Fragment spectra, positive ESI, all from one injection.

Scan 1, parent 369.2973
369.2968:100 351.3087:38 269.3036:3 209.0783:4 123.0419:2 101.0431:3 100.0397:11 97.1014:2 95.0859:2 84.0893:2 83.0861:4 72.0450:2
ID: Best ion formula, uncertain: C20H42NaO4+. This ion alone may not settle the call. Retention 859 s.

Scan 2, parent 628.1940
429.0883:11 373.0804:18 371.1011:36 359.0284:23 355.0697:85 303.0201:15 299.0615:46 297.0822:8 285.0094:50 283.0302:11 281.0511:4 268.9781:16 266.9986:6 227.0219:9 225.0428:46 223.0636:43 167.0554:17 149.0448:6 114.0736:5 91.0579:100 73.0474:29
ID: Reads as siloxane background ion. (p = 0.95). Retention 859 s.

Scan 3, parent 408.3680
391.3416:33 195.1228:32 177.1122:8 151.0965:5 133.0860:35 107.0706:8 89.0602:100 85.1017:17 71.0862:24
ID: [M+NH4]+ of C22H46O5; a weak lead is 2-[2-[2-(2-tetradecoxyethoxy)ethoxy]ethoxy]ethanol, CCCCCCCCCCCCCCOCCOCCOCCOCCO or something close to it. (p = 0.68). Retention 859 s.
Assigned peaks: 391.3416 = C22H47O5+ (NH3 lost); 195.1228 = C8H19O5+; 151.0965 = C6H15O4+; 107.0706 = C4H11O3+; 85.1017 = C6H13+; 71.0862 = C5H11+
Possible structures for C22H46O5 [M+NH4]+ (probability): 2-[2-[2-(2-tetradecoxyethoxy)ethoxy]ethoxy]ethanol, CCCCCCCCCCCCCCOCCOCCOCCOCCO: 0.68; other: 0.32

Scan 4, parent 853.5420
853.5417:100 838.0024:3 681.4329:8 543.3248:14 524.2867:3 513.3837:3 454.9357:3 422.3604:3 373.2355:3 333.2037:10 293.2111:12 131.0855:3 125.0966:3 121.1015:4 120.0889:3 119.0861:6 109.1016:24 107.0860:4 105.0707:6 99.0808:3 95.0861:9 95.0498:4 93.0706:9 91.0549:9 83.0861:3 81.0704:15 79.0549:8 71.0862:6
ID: Low-mass fragments fit 131.0855 C10H11+, 125.0966 C8H13O+, 121.1015 C9H13+, 119.0861 C9H11+, 109.1016 C8H13+, 107.0860 C8H11+, 99.0808 C6H11O+, 95.0861 C7H11+, 95.0498 C6H7O+, 93.0706 C7H9+, 91.0549 C7H7+, 83.0861 C6H11+, 81.0704 C6H9+, 79.0549 C6H7+, 71.0862 C5H11+. Commonly read as 91.0549 (benzyl or tropylium), though other structures fit. Formula: undetermined. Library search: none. Retention 862 s.

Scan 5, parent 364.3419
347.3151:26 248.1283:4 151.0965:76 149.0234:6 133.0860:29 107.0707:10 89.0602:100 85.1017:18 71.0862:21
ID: [M+NH4]+ of C20H42O4; a weak lead is 2-[2-(2-tetradecoxyethoxy)ethoxy]ethanol, CCCCCCCCCCCCCCOCCOCCOCCO or something close to it. Likely class: Organooxygen compounds. (p = 0.60). Retention 865 s.
Assigned peaks: 151.0965 = C6H15O4+; 107.0707 = C4H11O3+; 85.1017 = C6H13+; 71.0862 = C5H11+
Possible structures for C20H42O4 [M+NH4]+ (probability): 2-[2-(2-tetradecoxyethoxy)ethoxy]ethanol, CCCCCCCCCCCCCCOCCOCCOCCO: 0.60; other: 0.40

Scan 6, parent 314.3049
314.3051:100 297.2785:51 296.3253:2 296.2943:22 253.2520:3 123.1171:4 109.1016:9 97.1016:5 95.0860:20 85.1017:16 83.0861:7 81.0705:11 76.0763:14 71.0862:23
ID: Composition C19H40NO2+; not identified further. (p = 1.00). Retention 865 s.
Assigned peaks: 314.3051 = C19H40NO2+ precursor; 123.1171 = C9H15+; 109.1016 = C8H13+; 97.1016 = C7H13+; 95.0860 = C7H11+; 85.1017 = C6H13+; 83.0861 = C6H11+; 81.0705 = C6H9+; 76.0763 = C3H10NO+; 71.0862 = C5H11+

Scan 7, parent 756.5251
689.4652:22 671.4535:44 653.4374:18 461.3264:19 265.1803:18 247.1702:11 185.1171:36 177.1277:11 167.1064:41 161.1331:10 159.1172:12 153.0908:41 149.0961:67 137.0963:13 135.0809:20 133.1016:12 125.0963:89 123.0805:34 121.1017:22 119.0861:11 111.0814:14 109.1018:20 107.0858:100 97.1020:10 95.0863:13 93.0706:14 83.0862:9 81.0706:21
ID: Ion C41H74NO11+, likely [M+NH4]+ of C41H70O11; structure open. (p = 0.99). Retention 866 s.
Assigned peaks: 689.4652 = C40H65O9+ (CH9NO2 lost); 671.4535 = C40H63O8+ (CH11NO3 lost); 461.3264 = C28H45O5+; 265.1803 = C16H25O3+; 247.1702 = C16H23O2+; 185.1171 = C10H17O3+; 177.1277 = C12H17O+; 167.1064 = C10H15O2+; 161.1331 = C12H17+; 159.1172 = C12H15+; 153.0908 = C9H13O2+; 149.0961 = C10H13O+; 137.0963 = C9H13O+; 135.0809 = C9H11O+; 133.1016 = C10H13+; 125.0963 = C8H13O+; 123.0805 = C8H11O+; 121.1017 = C9H13+; 119.0861 = C9H11+; 111.0814 = C7H11O+; 109.1018 = C8H13+; 107.0858 = C8H11+; 97.1020 = C7H13+; 95.0863 = C7H11+; 93.0706 = C7H9+; 83.0862 = C6H11+; 81.0706 = C6H9+
Possible structures for C41H70O11 [M+NH4]+ (probability): COC1CC(CC2CCC(C)C(C(C)C(=O)O)O2)OC2(OC(C)(C3CCC(C)(C4OC(C5OC(CO)(OC)C(C)CC5C)CC4C)O3)CC2C)C1C: 0.08; COCC1(O)OC(C2CC(C)C(C3(C)CCC(C4(C)CC(C)C5(OC(CC6CCC(C)C(C(C)C(=O)O)O6)CC(OC)C5C)O4)O3)O2)C(C)CC1C: 0.04; COC(=O)C(C)C1OC(CC2CC(OC)C(C)C3(O2)OC(C)(C2CCC(C)(C4OC(C5OC(O)(CO)C(C)CC5C)CC4C)O2)CC3C)CCC1C (in silico): 0.04; COC1CC(CC(O)CCC(C)C=C(C)C(=O)O)OC2(OC(C)(C3CCC(C)(C4OC(C5OC(OC)(OC)C(C)CC5C)CC4C)O3)CC2C)C1C: 0.04; other: 0.80

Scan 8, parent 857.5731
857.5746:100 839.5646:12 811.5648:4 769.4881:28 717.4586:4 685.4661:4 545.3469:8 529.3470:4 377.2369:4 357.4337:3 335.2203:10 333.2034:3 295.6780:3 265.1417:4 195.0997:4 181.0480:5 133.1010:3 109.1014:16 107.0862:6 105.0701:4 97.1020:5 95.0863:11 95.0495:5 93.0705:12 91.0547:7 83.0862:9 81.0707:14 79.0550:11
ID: Precursor loses H2O to 839.5646. Low-mass fragments fit 133.1010 C10H13+, 109.1014 C8H13+, 107.0862 C8H11+, 105.0701 C8H9+, 95.0495 C6H7O+, 93.0705 C7H9+, 91.0547 C7H7+, 83.0862 C6H11+. Commonly read as 91.0547 (benzyl or tropylium), though other structures fit. Formula: undetermined. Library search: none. Retention 867 s.

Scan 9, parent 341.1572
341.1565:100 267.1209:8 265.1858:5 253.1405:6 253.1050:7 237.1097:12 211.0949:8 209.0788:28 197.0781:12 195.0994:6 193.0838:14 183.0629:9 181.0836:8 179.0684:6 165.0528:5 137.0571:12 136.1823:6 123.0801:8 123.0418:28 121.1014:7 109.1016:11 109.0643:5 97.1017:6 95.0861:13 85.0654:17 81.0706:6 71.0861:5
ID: Ion C15H26NaO7+, likely [M+Na]+ of C15H26O7; structure open. (p = 0.76). Retention 876 s.
Assigned peaks: 341.1565 = C15H26NaO7+ precursor; 267.1209 = C12H20NaO5+ (C3H6O2 lost); 253.1050 = C11H18NaO5+ (C4H8O2 lost); 237.1097 = C11H18NaO4+; 211.0949 = C9H16NaO4+; 209.0788 = C9H14NaO4+; 197.0781 = C8H14NaO4+; 195.0994 = C9H16NaO3+; 193.0838 = C9H14NaO3+; 183.0629 = C7H12NaO4+; 181.0836 = C8H14NaO3+; 179.0684 = C8H12NaO3+; 165.0528 = C7H10NaO3+; 137.0571 = C6H10NaO2+; 123.0801 = C8H11O+; 123.0418 = C5H8NaO2+; 121.1014 = C9H13+; 109.1016 = C8H13+; 109.0643 = C7H9O+; 97.1017 = C7H13+; 95.0861 = C7H11+; 85.0654 = C5H9O+; 81.0706 = C6H9+; 71.0861 = C5H11+

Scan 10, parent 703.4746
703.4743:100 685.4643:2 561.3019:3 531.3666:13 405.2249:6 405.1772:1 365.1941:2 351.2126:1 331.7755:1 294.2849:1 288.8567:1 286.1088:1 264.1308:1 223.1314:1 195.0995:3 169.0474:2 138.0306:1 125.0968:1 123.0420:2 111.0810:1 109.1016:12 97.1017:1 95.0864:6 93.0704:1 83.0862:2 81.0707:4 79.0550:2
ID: Low-mass fragments fit 138.0306 C5H4N3O2+, 125.0968 C8H13O+, 111.0810 C7H11O+, 109.1016 C8H13+, 97.1017 C7H13+, 93.0704 C7H9+, 83.0862 C6H11+. Tentative formulas, best first: C37H63N6O7+ 0.15. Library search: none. Retention 877 s.

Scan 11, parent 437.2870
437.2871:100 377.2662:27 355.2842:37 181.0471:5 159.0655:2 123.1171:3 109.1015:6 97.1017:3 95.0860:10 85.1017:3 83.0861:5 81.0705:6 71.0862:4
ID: Best ion formula, uncertain: C23H42NaO6+. Retention 880 s.
Assigned peaks: 437.2871 = C23H42NaO6+ precursor; 377.2662 = C21H38NaO4+ (C2H4O2 lost); 355.2842 = C21H39O4+ (C2H3NaO2 lost); 181.0471 = C7H10NaO4+; 159.0655 = C7H11O4+; 123.1171 = C9H15+; 109.1015 = C8H13+; 97.1017 = C7H13+; 95.0860 = C7H11+; 85.1017 = C6H13+; 83.0861 = C6H11+; 81.0705 = C6H9+; 71.0862 = C5H11+

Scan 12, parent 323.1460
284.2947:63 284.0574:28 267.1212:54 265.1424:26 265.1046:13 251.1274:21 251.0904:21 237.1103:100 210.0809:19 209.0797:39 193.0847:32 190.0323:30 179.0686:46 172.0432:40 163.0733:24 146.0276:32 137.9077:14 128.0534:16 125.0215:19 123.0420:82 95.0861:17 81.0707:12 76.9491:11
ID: Ion C15H24NaO6+, likely [M+Na]+ of C15H24O6; structure open. This scan alone may not settle the call. (p = 0.82). Retention 885 s.
Assigned peaks: 267.1212 = C12H20NaO5+ (C3H4O lost); 265.1424 = C13H22NaO4+ (C2H2O2 lost); 265.1046 = C12H18NaO5+ (C3H6O lost); 251.0904 = C11H16NaO5+ (C4H8O lost); 237.1103 = C11H18NaO4+ (C4H6O2 lost); 209.0797 = C9H14NaO4+; 193.0847 = C9H14NaO3+; 179.0686 = C8H12NaO3+; 163.0733 = C8H12NaO2+; 125.0215 = C4H6NaO3+; 123.0420 = C5H8NaO2+; 95.0861 = C7H11+; 81.0707 = C6H9+

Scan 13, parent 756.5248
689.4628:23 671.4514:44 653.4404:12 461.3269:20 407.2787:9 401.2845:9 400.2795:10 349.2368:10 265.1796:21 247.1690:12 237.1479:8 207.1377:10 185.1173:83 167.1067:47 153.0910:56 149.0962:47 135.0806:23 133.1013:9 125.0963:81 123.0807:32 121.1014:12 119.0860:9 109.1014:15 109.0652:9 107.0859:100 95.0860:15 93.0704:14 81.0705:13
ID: Ion C41H74NO11+, likely [M+NH4]+ of C41H70O11; structure open. (p = 1.00). Retention 889 s.
Assigned peaks: 689.4628 = C40H65O9+ (CH9NO2 lost); 671.4514 = C40H63O8+ (CH11NO3 lost); 461.3269 = C28H45O5+; 401.2845 = C29H37O+; 265.1796 = C16H25O3+; 247.1690 = C16H23O2+; 207.1377 = C13H19O2+; 185.1173 = C10H17O3+; 167.1067 = C10H15O2+; 153.0910 = C9H13O2+; 149.0962 = C10H13O+; 135.0806 = C9H11O+; 133.1013 = C10H13+; 125.0963 = C8H13O+; 123.0807 = C8H11O+; 121.1014 = C9H13+; 119.0860 = C9H11+; 109.1014 = C8H13+; 109.0652 = C7H9O+; 107.0859 = C8H11+; 95.0860 = C7H11+; 93.0704 = C7H9+; 81.0705 = C6H9+
Possible structures for C41H70O11 [M+NH4]+ (probability): COC1CC(CC2CCC(C)C(C(C)C(=O)O)O2)OC2(OC(C)(C3CCC(C)(C4OC(C5OC(CO)(OC)C(C)CC5C)CC4C)O3)CC2C)C1C: 0.08; COCC1(O)OC(C2CC(C)C(C3(C)CCC(C4(C)CC(C)C5(OC(CC6CCC(C)C(C(C)C(=O)O)O6)CC(OC)C5C)O4)O3)O2)C(C)CC1C: 0.04; COC(=O)C(C)C1OC(CC2CC(OC)C(C)C3(O2)OC(C)(C2CCC(C)(C4OC(C5OC(O)(CO)C(C)CC5C)CC4C)O2)CC3C)CCC1C (in silico): 0.04; COC1CC(CC(O)CCC(C)C=C(C)C(=O)O)OC2(OC(C)(C3CCC(C)(C4OC(C5OC(OC)(OC)C(C)CC5C)CC4C)O3)CC2C)C1C: 0.04; other: 0.80

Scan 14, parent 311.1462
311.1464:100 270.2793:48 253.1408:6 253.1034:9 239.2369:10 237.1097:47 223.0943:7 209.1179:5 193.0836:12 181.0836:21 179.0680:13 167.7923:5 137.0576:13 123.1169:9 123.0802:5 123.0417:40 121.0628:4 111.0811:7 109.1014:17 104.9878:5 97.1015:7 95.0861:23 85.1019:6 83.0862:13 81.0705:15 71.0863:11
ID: Ion C14H24NaO6+, likely [M+Na]+ of C14H24O6; structure open. This scan alone may not settle the call. (p = 0.79). Retention 895 s.
Assigned peaks: 311.1464 = C14H24NaO6+ precursor; 253.1408 = C12H22NaO4+ (C2H2O2 lost); 237.1097 = C11H18NaO4+ (C3H6O2 lost); 223.0943 = C10H16NaO4+ (C4H8O2 lost); 209.1179 = C12H17O3+; 193.0836 = C9H14NaO3+; 181.0836 = C8H14NaO3+; 179.0680 = C8H12NaO3+; 137.0576 = C6H10NaO2+; 123.1169 = C9H15+; 123.0802 = C8H11O+; 123.0417 = C5H8NaO2+; 121.0628 = C6H10NaO+; 111.0811 = C7H11O+; 109.1014 = C8H13+; 97.1015 = C7H13+; 95.0861 = C7H11+; 85.1019 = C6H13+; 83.0862 = C6H11+; 81.0705 = C6H9+; 71.0863 = C5H11+

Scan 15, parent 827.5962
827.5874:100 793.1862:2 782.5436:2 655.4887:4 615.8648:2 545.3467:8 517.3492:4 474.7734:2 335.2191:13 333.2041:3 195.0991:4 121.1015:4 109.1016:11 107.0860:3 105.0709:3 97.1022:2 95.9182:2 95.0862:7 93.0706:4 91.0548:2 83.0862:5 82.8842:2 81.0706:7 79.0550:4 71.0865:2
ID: Low-mass fragments fit 121.1015 C9H13+, 109.1016 C8H13+, 107.0860 C8H11+, 95.0862 C7H11+, 93.0706 C7H9+, 91.0548 C7H7+, 83.0862 C6H11+. Commonly read as 91.0548 (benzyl or tropylium), though other structures fit. Formula: undetermined. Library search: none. Retention 896 s.

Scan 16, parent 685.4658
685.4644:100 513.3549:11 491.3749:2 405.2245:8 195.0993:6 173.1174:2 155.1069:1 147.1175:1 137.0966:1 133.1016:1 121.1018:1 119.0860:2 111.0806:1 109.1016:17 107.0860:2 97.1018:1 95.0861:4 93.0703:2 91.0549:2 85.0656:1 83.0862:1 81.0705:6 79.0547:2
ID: Best ion formula, uncertain: C39H66NaO8+. Retention 896 s.
Assigned peaks: 685.4644 = C39H66NaO8+ precursor; 513.3549 = C30H50NaO5+; 491.3749 = C30H51O5+; 405.2245 = C21H34NaO6+; 195.0993 = C9H16NaO3+; 173.1174 = C9H17O3+; 155.1069 = C9H15O2+; 147.1175 = C11H15+; 137.0966 = C9H13O+; 133.1016 = C10H13+; 121.1018 = C9H13+; 119.0860 = C9H11+; 111.0806 = C7H11O+; 109.1016 = C8H13+; 107.0860 = C8H11+; 97.1018 = C7H13+; 95.0861 = C7H11+; 93.0703 = C7H9+; 91.0549 = C7H7+; 85.0656 = C5H9O+; 83.0862 = C6H11+; 81.0705 = C6H9+; 79.0547 = C6H7+

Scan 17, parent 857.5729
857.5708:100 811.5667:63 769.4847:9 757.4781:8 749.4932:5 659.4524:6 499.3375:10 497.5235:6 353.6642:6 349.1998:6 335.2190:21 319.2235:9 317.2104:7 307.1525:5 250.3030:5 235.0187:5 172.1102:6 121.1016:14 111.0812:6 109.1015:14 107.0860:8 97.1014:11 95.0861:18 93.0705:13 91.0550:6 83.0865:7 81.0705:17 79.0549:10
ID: Low-mass fragments fit 121.1016 C9H13+, 111.0812 C7H11O+, 109.1015 C8H13+, 107.0860 C8H11+, 97.1014 C7H13+, 95.0861 C7H11+, 93.0705 C7H9+, 81.0705 C6H9+, 79.0549 C6H7+. Formula: undetermined. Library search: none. Retention 897 s.

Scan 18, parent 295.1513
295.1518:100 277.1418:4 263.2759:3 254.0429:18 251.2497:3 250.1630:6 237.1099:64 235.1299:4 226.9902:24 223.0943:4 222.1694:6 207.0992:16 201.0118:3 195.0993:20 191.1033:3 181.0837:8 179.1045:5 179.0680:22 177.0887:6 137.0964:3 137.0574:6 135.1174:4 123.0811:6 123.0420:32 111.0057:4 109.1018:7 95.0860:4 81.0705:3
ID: Ion C14H24NaO5+, likely [M+Na]+ of C14H24O5; structure open. (p = 0.73). Retention 898 s.
Assigned peaks: 295.1518 = C14H24NaO5+ precursor; 277.1418 = C14H22NaO4+ (H2O lost); 237.1099 = C11H18NaO4+ (C3H6O lost); 223.0943 = C10H16NaO4+ (C4H8O lost); 207.0992 = C10H16NaO3+ (C4H8O2 lost); 195.0993 = C9H16NaO3+; 181.0837 = C8H14NaO3+; 179.1045 = C9H16NaO2+; 179.0680 = C8H12NaO3+; 177.0887 = C9H14NaO2+; 137.0964 = C9H13O+; 137.0574 = C6H10NaO2+; 135.1174 = C10H15+; 123.0811 = C8H11O+; 123.0420 = C5H8NaO2+; 111.0057 = C3H4NaO3+; 109.1018 = C8H13+; 95.0860 = C7H11+; 81.0705 = C6H9+

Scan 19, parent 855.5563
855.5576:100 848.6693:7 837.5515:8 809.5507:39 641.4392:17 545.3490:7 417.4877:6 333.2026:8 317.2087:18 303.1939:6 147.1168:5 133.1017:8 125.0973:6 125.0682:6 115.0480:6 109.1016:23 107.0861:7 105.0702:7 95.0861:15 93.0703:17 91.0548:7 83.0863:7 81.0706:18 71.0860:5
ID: Best ion formula, uncertain: C45H79N2O13+. (p = 0.61). Retention 899 s.
Assigned peaks: 855.5576 = C45H79N2O13+ precursor; 837.5515 = C45H77N2O12+ (H2O lost); 641.4392 = C34H61N2O9+; 545.3490 = C32H49O7+; 333.2026 = C15H29N2O6+; 317.2087 = C15H29N2O5+; 147.1168 = C11H15+; 133.1017 = C10H13+; 125.0973 = C8H13O+; 109.1016 = C8H13+; 107.0861 = C8H11+; 105.0702 = C8H9+; 95.0861 = C7H11+; 93.0703 = C7H9+; 91.0548 = C7H7+; 83.0863 = C6H11+; 81.0706 = C6H9+; 71.0860 = C5H11+
Possible structures for C45H75NO13 [M+NH4]+ (probability): CCCCCC=CCC=CCCCCCCC(=O)NC1C(OC(=O)CCC(=O)O)OC(CO)C(OC(=O)CCC(=O)O)C1OC(=O)CCCCCCCCCCCCC: 0.05; other: 0.95

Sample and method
Organism: Streptomyces clavuligerus
Instrument: Q Exactive
Extract: methanol
Genotype: nocE overexpression
Dataset: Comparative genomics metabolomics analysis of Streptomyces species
